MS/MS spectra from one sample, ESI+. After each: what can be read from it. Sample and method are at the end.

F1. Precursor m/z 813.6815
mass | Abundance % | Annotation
184.1096 | 100.0 | C6H19NO3P+
689.6604 | 10.9 | 
690.6715 | 3.9 | 
795.7602 | 21.1 | 
796.7931 | 3.9 | 
Likely formula C47H93N2O6P ([M+H]+, ion C47H94N2O6P+). Likely class: Sphingolipids. tR 22.9 min.

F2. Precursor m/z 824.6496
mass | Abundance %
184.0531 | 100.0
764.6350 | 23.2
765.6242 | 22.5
The ion is C48H91NO7P+. A better scan would help confirm this. tR 23.0 min.

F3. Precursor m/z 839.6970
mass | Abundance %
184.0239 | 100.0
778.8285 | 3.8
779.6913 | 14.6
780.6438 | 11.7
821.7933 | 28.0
Best ion formula, uncertain: C49H96N2O6P+. A better scan would help confirm this. tR 23.3 min.

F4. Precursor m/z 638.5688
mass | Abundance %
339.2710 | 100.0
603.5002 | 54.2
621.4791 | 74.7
Best ion formula, uncertain: C39H76NO5+. A better scan would help confirm this. Some main peaks are unassigned, so the spectrum may be mixed. tR 23.3 min.

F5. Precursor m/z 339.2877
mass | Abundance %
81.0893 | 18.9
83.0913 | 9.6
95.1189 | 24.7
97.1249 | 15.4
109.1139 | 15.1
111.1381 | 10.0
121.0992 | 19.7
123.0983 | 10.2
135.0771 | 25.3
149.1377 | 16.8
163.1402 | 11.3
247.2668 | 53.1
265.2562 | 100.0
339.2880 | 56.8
The ion is C21H39O3+. A better scan would help confirm this. Some main peaks are unassigned, so the spectrum may be mixed. tR 23.3 min.

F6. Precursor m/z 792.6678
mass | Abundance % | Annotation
252.2683 | 12.1 | C17H34N+
264.2681 | 100.0 | C18H34N+
265.2715 | 4.9 | 
282.2788 | 11.5 | C18H36NO+
614.6226 | 4.5 | C42H80NO+
Probably HexCer 42:2;O2, C48H91NO8, as [M+H-H2O]+. tR 23.4 min.

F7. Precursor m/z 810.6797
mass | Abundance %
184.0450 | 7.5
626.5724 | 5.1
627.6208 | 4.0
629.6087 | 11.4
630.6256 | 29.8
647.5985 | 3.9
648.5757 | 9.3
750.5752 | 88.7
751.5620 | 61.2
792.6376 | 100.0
Best ion formula, uncertain: C48H92NO8+. A better scan would help confirm this. Some main peaks are unassigned, so the spectrum may be mixed. tR 23.4 min.

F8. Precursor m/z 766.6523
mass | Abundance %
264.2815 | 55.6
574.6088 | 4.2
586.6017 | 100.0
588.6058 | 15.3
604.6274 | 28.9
Likely formula C46H89NO8 ([M+H-H2O]+, ion C46H88NO7+). A better scan would help confirm this. tR 23.5 min.

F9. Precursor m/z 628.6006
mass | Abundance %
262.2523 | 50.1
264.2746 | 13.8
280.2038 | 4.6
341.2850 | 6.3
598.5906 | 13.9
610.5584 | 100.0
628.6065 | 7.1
Best ion formula, uncertain: C42H78NO2+. A better scan would help confirm this. Some main peaks are unassigned, so the spectrum may be mixed. tR 23.6 min.

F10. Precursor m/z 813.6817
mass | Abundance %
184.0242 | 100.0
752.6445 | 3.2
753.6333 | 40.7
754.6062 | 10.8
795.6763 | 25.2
Best ion formula, uncertain: C47H94N2O6P+. A better scan would help confirm this. tR 23.6 min.

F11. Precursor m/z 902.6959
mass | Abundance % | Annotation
184.0060 | 100.0 | 
552.3727 | 10.6 | 
590.4127 | 5.6 | 
592.4730 | 6.3 | C39H62NO3+
602.4644 | 3.7 | 
603.5198 | 4.4 | 
719.6527 | 5.0 | 
782.6041 | 5.0 | C45H85NO7P+
842.6367 | 27.2 | C51H89NO6P+ (loss of C3H8O)
843.6227 | 32.8 | C51H88O7P+ (loss of C3H9N)
883.6183 | 10.5 | 
884.6234 | 17.2 | 
885.6523 | 6.9 | 
902.6873 | 18.5 | C54H97NO7P+ precursor
A weak lead: PC O-46:7, C54H96NO7P, [M+H]+. A better scan would help confirm this. tR 23.7 min.

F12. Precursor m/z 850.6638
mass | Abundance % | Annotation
184.0489 | 20.0 | 
526.3174 | 4.0 | 
666.6746 | 4.0 | 
667.6797 | 4.7 | 
790.6920 | 77.4 | 
791.6260 | 100.0 | C48H88O6P+ (loss of C2H5NO)
Best ion formula, uncertain: C50H93NO7P+. A better scan would help confirm this. tR 23.8 min.

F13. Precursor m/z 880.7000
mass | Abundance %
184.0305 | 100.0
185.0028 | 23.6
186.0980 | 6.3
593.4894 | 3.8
A weak lead: PC 44:3, C52H98NO8P, [M+H-H2O]+. The selected precursor is its M+2 isotope peak. tR 23.8 min.

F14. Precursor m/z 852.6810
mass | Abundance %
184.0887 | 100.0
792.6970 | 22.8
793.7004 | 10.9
Probably PC O-42:4, C50H94NO7P, as [M+H]+. A better scan would help confirm this. tR 23.8 min.

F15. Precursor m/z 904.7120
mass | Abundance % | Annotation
184.0642 | 100.0 | 
592.5651 | 10.7 | C38H74NO3+
721.8395 | 4.8 | 
823.7339 | 9.6 | 
843.7310 | 21.8 | 
844.6903 | 95.8 | C52H95NO5P+ (loss of C2H4O2)
845.6696 | 31.2 | 
846.6725 | 3.3 | 
885.6660 | 3.8 | 
886.7657 | 9.6 | 
887.7068 | 4.5 | 
A weak lead: PC O-46:6, C54H98NO7P, [M+H]+. A better scan would help confirm this. tR 23.8 min.

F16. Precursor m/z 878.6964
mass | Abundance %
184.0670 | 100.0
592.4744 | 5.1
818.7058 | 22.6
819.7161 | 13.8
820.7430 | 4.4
Best ion formula, uncertain: C52H97NO7P+. Some main peaks are unassigned, so the spectrum may be mixed. tR 23.9 min.

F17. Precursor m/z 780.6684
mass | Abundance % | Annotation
250.2525 | 4.7 | C17H32N+
264.2669 | 51.6 | C18H34N+
588.5663 | 4.4 | 
600.5812 | 100.0 | C41H76O2+•
602.5721 | 15.2 | C36H76NO5+
618.5933 | 28.4 | 
655.6205 | 4.2 | C41H83O5+
Probably HexCer 41:1;O2, C47H91NO8, as [M+H-H2O]+. tR 23.9 min.

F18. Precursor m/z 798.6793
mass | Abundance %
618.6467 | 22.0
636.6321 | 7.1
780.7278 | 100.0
The ion is C47H92NO8+. A better scan would help confirm this. Some main peaks are unassigned, so the spectrum may be mixed. tR 23.9 min.

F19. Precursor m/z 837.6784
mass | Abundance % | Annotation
146.9817 | 10.9 | C2H5NaO4P+
654.6154 | 100.0 | 
655.6221 | 4.2 | 
778.6075 | 43.5 | C44H86NNaO6P+ (loss of C3H9N)
837.6816 | 3.5 | C47H95N2NaO6P+ precursor
Probably SM 42:1;O2, C47H95N2O6P, as [M+Na]+. tR 24.1 min.

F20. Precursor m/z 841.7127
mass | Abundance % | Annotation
184.0123 | 100.0 | 
780.7414 | 18.9 | 
781.6480 | 83.8 | C47H90O6P+ (loss of C2H8N2)
782.6320 | 26.5 | 
811.9500 | 3.5 | 
823.7238 | 29.0 | 
Probably SM 44:2;O2, C49H97N2O6P, as [M+H]+. A better scan would help confirm this. tR 24.2 min.

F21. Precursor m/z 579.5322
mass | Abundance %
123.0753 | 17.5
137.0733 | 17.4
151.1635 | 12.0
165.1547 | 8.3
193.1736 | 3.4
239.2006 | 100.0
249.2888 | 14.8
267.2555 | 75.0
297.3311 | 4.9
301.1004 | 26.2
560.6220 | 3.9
The ion is C37H71O4+. A better scan would help confirm this. tR 24.2 min.

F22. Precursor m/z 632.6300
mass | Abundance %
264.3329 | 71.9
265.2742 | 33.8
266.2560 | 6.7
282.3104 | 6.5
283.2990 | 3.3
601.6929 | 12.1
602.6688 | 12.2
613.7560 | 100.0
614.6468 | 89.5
Likely inorganic or metal-containing ion. tR 24.4 min.

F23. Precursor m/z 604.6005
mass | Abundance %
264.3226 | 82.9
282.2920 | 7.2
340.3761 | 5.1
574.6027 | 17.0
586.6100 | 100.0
Best ion formula, uncertain: C40H78NO2+. A better scan would help confirm this. Some main peaks are unassigned, so the spectrum may be mixed. tR 24.4 min.

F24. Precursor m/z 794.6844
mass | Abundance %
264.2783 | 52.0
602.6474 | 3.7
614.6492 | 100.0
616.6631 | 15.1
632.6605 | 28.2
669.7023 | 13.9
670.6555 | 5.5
Best ion formula, uncertain: C48H92NO7+. A better scan would help confirm this. tR 24.5 min.

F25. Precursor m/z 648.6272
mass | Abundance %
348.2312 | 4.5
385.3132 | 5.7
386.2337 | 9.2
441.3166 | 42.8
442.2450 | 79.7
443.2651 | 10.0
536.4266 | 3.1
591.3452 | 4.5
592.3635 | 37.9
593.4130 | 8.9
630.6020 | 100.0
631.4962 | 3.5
The ion is C42H82NO3+. A better scan would help confirm this. tR 24.6 min.

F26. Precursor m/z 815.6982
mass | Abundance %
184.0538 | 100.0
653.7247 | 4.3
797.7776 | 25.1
Best ion formula, uncertain: C47H96N2O6P+. tR 24.6 min.

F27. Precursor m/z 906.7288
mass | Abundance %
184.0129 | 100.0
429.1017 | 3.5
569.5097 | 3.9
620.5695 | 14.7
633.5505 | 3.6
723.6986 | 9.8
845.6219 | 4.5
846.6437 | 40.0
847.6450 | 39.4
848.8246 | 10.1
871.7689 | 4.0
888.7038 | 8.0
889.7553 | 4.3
Best ion formula, uncertain: C54H101NO7P+. A better scan would help confirm this. tR 24.7 min.

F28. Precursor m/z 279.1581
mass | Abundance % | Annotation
149.0230 | 100.0 | C8H5O3+
Likely formula C16H22O4 ([M+H]+, ion C16H23O4+). Likely class: Benzene and substituted derivatives. tR 24.7 min.
Structure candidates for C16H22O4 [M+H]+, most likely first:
  Dibutyl phthalate, CCCCOC(=O)c1ccccc1C(=O)OCCCC, p=0.27
  Diisobutyl phthalate, CC(C)COC(=O)c1ccccc1C(=O)OCC(C)C, p=0.07
  Octyl hydrogen phthalate, CCCCCCCCOC(=O)c1ccccc1C(=O)O, p=0.07
  other, p=0.59

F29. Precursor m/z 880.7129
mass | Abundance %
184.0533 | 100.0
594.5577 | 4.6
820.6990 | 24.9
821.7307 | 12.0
Best ion formula, uncertain: C52H99NO7P+. A better scan would help confirm this. tR 24.7 min.

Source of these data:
Organism or sample type: Homo sapiens
Mass spectrometer: LTQ Velos ETD
Preparation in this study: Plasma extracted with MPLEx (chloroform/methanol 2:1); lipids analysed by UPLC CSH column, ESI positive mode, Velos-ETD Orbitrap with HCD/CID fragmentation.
Method: LC-MS/MS lipidomics, positive mode
Clinical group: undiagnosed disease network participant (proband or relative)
Material: blood plasma
Study: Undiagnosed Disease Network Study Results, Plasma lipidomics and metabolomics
